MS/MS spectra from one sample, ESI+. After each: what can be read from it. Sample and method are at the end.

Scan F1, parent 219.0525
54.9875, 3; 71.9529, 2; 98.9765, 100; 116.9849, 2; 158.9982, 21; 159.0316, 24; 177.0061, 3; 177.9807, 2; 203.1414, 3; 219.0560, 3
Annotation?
Likely metal adduct ion. Confidence 0.60. tR 3.0 min.

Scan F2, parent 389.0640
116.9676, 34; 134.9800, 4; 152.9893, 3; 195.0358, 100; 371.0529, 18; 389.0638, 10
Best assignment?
The ion at 195.0358 would be the monomer if this is a proton-bound dimer. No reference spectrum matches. No formula scored well. tR 3.0 min.

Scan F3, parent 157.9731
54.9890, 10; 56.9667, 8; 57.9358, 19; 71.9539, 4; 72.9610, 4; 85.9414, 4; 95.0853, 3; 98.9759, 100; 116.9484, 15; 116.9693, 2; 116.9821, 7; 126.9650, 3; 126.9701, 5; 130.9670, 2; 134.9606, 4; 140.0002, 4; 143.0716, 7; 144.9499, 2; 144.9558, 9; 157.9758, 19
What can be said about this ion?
Likely inorganic or metal-containing ion. Confidence 0.80. tR 3.1 min.

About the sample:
Sample origin: Homo sapiens
Clinical group: no significant arthralgia, stayed on therapy
Method: positive mode
Material: serum
Time: baseline
Treatment: before aromatase inhibitor therapy
Data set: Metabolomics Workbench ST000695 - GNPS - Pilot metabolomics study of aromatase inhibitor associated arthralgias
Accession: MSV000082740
